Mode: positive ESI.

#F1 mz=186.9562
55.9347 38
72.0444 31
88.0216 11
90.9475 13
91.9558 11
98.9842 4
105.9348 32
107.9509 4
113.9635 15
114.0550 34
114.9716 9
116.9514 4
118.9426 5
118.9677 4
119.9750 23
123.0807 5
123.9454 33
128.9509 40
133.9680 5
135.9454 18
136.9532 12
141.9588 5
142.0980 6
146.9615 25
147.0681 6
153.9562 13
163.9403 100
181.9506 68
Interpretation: Reads as inorganic or metal-containing ion. Observed at 2.3 min.

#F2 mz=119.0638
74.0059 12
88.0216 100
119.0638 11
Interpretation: Tentatively 1,1,3-Trimethyl-2-thiourea, CNC(=S)N(C)C (C4H10N2S, [M+H]+). Likely class: Thioureas. Observed at 2.8 min.
Assigned peaks: m/z 74.0059 C2H4NS+ (C2H7N lost); m/z 88.0216 C3H6NS+ (CH5N lost); m/z 119.0638 C4H11N2S+ precursor
Structure candidates for C4H10N2S [M+H]+, most likely first: 1,1,3-Trimethyl-2-thiourea, CNC(=S)N(C)C: 0.60; not listed: 0.40

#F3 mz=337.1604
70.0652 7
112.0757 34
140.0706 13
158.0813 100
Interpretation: Likely formula C13H21NO8 ([M+NH4]+, ion C13H25N2O8+). Observed at 2.4 min.
Assigned peaks: m/z 70.0652 C4H8N+; m/z 112.0757 C6H10NO+; m/z 140.0706 C7H10NO2+; m/z 158.0813 C7H12NO3+
Structure candidates for C13H21NO8 [M+NH4]+, most likely first: CC(=O)N1CCCC1C(=O)OC1OC(CO)C(O)C(O)C1O (in silico): 0.16; not listed: 0.84

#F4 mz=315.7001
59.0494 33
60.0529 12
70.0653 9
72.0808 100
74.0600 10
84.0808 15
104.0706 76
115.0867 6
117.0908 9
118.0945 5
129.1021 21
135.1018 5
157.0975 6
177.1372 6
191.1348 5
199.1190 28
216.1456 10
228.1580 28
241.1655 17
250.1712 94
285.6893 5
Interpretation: Low-mass fragments fit 115.0867 C5H11N2O+, 104.0706 C4H10NO2+, 84.0808 C5H10N+, 74.0600 C3H8NO+, 72.0808 C4H10N+, 70.0653 C4H8N+, 59.0494 C3H7O+. Observed at 2.7 min.

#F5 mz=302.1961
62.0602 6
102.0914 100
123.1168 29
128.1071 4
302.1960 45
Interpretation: Tentatively CC1(C)CC(OC(=O)CCC(=O)O)CC(C)(C)N1CCO (C15H27NO5, [M+H]+). Observed at 2.8 min.
Assigned peaks: m/z 62.0602 C2H8NO+; m/z 102.0914 C5H12NO+; m/z 123.1168 C9H15+; m/z 128.1071 C7H14NO+; m/z 302.1960 C15H28NO5+ precursor
Structure candidates for C15H27NO5 [M+H]+, most likely first: CC1(C)CC(OC(=O)CCC(=O)O)CC(C)(C)N1CCO: 0.65; CC1(C)CC(O)CC(C)(C)N1CCOC(=O)CCC(=O)O: 0.05; CCON1C(C)(C)CC(OC(=O)CCC(=O)O)CC1(C)C: 0.04; CC(O)N1C(C)(C)CC(OC(=O)CCC(=O)O)CC1(C)C: 0.03; not listed: 0.23

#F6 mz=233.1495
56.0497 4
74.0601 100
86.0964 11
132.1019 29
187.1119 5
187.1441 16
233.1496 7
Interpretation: Likely formula C10H20N2O4 ([M+H]+, ion C10H21N2O4+). Observed at 2.6 min.
Assigned peaks: m/z 56.0497 C3H6N+; m/z 74.0601 C3H8NO+; m/z 86.0964 C5H12N+; m/z 132.1019 C6H14NO2+; m/z 187.1441 C9H19N2O2+ (CH2O2 lost); m/z 233.1496 C10H21N2O4+ precursor
Structure candidates for C10H20N2O4 [M+H]+, most likely first: Threonylleucine, CC(C)CC(NC(=O)C(N)C(C)O)C(=O)O: 0.30; Thr-Ile, CCC(C)C(NC(=O)C(N)C(C)O)C(=O)O: 0.10; not listed: 0.60

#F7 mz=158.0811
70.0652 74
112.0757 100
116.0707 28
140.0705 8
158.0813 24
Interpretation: [M+H]+ of C7H11NO3, probably N-acetylproline, CC(=O)N1CCCC1C(=O)O. Likely class: Carboxylic acids and derivatives. Observed at 2.7 min.
Assigned peaks: m/z 70.0652 C4H8N+ pyrrolinium (proline/pyrrolidine immonium); m/z 112.0757 C6H10NO+ (CH2O2 lost); m/z 116.0707 C5H10NO2+ (C2H2O lost); m/z 140.0705 C7H10NO2+ (H2O lost); m/z 158.0813 C7H12NO3+ precursor
Structure candidates for C7H11NO3 [M+H]+, most likely first: N-acetylproline, CC(=O)N1CCCC1C(=O)O: 0.82; not listed: 0.18

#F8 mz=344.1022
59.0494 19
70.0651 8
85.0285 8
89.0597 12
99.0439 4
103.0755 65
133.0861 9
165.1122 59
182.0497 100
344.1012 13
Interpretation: Neutral losses: C6H10O5 to 182.0497. Low-mass fragments fit 165.1122 C7H17O4+, 133.0861 C6H13O3+, 103.0755 C5H11O2+, 89.0597 C4H9O2+, 85.0285 C4H5O2+, 70.0651 C4H8N+, 59.0494 C3H7O+. Ranked ion formulas (unconfirmed): C11H24NO7P2+, score 0.16. Observed at 2.8 min.

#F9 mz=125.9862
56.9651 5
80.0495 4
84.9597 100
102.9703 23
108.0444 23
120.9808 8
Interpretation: Likely calcium adduct ion: CaC3H4NO2+. Observed at 2.4 min.

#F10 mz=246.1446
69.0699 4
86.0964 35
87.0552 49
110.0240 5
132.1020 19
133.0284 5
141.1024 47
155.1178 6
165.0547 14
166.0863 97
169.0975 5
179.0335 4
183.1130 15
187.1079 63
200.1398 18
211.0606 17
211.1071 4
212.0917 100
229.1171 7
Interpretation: Likely formula C10H19N3O4 ([M+H]+, ion C10H20N3O4+). Observed at 2.4 min.
Assigned peaks: m/z 69.0699 C5H9+; m/z 86.0964 C5H12N+; m/z 87.0552 C3H7N2O+; m/z 110.0240 C5H4NO2+; m/z 132.1020 C6H14NO2+; m/z 133.0284 C8H5O2+; m/z 141.1024 C7H13N2O+; m/z 155.1178 C8H15N2O+ (C2H5NO3 lost); m/z 166.0863 C9H12NO2+ (CH8N2O2 lost); m/z 169.0975 C8H13N2O2+ (C2H7NO2 lost); m/z 183.1130 C9H15N2O2+ (CH5NO2 lost); m/z 187.1079 C8H15N2O3+ (C2H5NO lost); m/z 200.1398 C9H18N3O2+ (CH2O2 lost); m/z 211.1071 C10H15N2O3+ (H2O + NH3 lost)
Structure candidates for C10H19N3O4 [M+H]+, most likely first: Asparaginyl-Isoleucine, CCC(C)C(NC(=O)C(N)CC(N)=O)C(=O)O: 0.18; Asn-Leu, CC(C)CC(NC(=O)C(N)CC(N)=O)C(=O)O: 0.04; not listed: 0.78

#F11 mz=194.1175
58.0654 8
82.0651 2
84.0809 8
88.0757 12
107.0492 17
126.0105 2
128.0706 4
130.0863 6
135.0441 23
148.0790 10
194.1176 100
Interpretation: Likely formula C11H16NO2 ([M]+, ion C11H16NO2+). Observed at 2.4 min.
Assigned peaks: m/z 58.0654 C3H8N+; m/z 82.0651 C5H8N+; m/z 84.0809 C5H10N+; m/z 88.0757 C4H10NO+; m/z 107.0492 C7H7O+ (C4H9NO lost); m/z 128.0706 C6H10NO2+ (C5H6 lost); m/z 130.0863 C6H12NO2+ (C5H4 lost); m/z 135.0441 C8H7O2+ (C3H9N lost); m/z 194.1176 C11H16NO2+ precursor
Structure candidates for C11H16NO2 [M]+, most likely first: C[N+](C)(C)CC(=O)c1ccc(O)cc1 (in silico): 0.21; not listed: 0.79

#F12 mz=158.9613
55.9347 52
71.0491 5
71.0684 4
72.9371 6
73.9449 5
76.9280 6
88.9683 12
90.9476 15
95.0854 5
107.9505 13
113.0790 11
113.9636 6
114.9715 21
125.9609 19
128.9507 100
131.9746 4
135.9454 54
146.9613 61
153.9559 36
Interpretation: Reads as inorganic or metal-containing ion. Observed at 2.7 min.

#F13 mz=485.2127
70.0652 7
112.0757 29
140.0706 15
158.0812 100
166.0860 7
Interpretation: Ranked ion formulas (unconfirmed): C22H33N2O10+, score 0.81. Under C22H33N2O10+: main product ions: 166.0860 C9H12NO2+, 158.0812 C7H12NO3+, 140.0706 C7H10NO2+, 112.0757 C6H10NO+, 70.0652 C4H8N+. Observed at 2.2 min.

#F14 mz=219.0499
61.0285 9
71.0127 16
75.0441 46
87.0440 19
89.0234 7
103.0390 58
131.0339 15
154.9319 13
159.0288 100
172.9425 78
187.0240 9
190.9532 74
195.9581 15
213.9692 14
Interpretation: Tentative composition C8H11O7+. Observed at 2.6 min.
Assigned peaks: m/z 61.0285 C2H5O2+; m/z 71.0127 C3H3O2+; m/z 75.0441 C3H7O2+; m/z 87.0440 C4H7O2+; m/z 89.0234 C3H5O3+; m/z 103.0390 C4H7O3+; m/z 131.0339 C5H7O4+ (C3H4O3 lost); m/z 159.0288 C6H7O5+ (C2H4O2 lost); m/z 187.0240 C7H7O6+ (CH4O lost)

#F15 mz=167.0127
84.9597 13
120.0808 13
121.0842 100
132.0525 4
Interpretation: Reads as inorganic or metal-containing ion. A better scan would help confirm this. Observed at 2.1 min.

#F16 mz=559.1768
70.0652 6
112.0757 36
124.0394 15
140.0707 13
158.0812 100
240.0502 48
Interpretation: Ranked ion formulas (unconfirmed): C23H31N2O14+, score 0.82. Under C23H31N2O14+: assigned ions: 240.0502 C10H10NO6+, 158.0812 C7H12NO3+, 140.0707 C7H10NO2+, 124.0394 C6H6NO2+, 112.0757 C6H10NO+, 70.0652 C4H8N+. Observed at 2.5 min.

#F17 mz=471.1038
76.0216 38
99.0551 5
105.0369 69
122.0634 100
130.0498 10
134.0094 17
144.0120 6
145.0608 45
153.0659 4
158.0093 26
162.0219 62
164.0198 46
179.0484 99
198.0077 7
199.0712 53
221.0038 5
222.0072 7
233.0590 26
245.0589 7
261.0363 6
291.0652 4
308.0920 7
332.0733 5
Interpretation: [M+H]+ of C15H26N4O7S3; a weak lead is Iberin-glutathione, C[S+]([O-])CCCN=C(S)SCC(NC(=O)CCC(N)C(=O)O)C(=O)NCC(=O)O or something close to it. Likely class: Carboxylic acids and derivatives. Observed at 2.9 min.
Assigned peaks: m/z 76.0216 C2H6NS+; m/z 99.0551 C4H7N2O+; m/z 105.0369 C4H9OS+; m/z 122.0634 C4H12NOS+; m/z 130.0498 C5H8NO3+; m/z 144.0120 C5H6NO2S+; m/z 145.0608 C5H9N2O3+; m/z 153.0659 C7H9N2O2+; m/z 162.0219 C5H8NO3S+; m/z 198.0077 C4H8NO6S+; m/z 199.0712 C8H11N2O4+; m/z 222.0072 C6H8NO6S+; m/z 233.0590 C8H13N2O4S+; m/z 245.0589 C9H13N2O4S+; m/z 261.0363 C9H13N2O3S2+; m/z 332.0733 C12H18N3O4S2+
Structure candidates for C15H26N4O7S3 [M+H]+, most likely first: Iberin-glutathione, C[S+]([O-])CCCN=C(S)SCC(NC(=O)CCC(N)C(=O)O)C(=O)NCC(=O)O: 0.38; not listed: 0.62

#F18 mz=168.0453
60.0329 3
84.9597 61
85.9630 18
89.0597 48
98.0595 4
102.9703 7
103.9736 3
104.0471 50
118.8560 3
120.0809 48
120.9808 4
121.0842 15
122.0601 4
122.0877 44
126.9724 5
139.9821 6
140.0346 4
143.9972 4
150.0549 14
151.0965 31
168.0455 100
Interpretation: Composition C6H11NNaOS+; not identified further. This ion alone may not settle the call. Observed at 2.1 min.

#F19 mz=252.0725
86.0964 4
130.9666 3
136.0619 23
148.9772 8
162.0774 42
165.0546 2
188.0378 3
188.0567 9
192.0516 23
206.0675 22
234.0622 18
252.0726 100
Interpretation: Tentatively 2-(9H-purin-6-ylamino)butanedioic acid, O=C(O)CC(Nc1ncnc2[nH]cnc12)C(=O)O (C9H9N5O4, [M+H]+). Observed at 2.8 min.
Assigned peaks: m/z 136.0619 C5H6N5+; m/z 162.0774 C7H8N5+ (C2H2O4 lost); m/z 188.0567 C8H6N5O+ (CH2O2 + H2O lost); m/z 192.0516 C7H6N5O2+ (C2H4O2 lost); m/z 206.0675 C8H8N5O2+ (CH2O2 lost); m/z 234.0622 C9H8N5O3+ (H2O lost); m/z 252.0726 C9H10N5O4+ precursor
Structure candidates for C9H9N5O4 [M+H]+, most likely first: 2-(9H-purin-6-ylamino)butanedioic acid, O=C(O)CC(Nc1ncnc2[nH]cnc12)C(=O)O: 0.69; not listed: 0.31

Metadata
Organism or sample type: Arabidopsis thaliana
MS platform: Q Exactive
Run details: genotype: tt4-2 mutant expressing kava SPS2
Study: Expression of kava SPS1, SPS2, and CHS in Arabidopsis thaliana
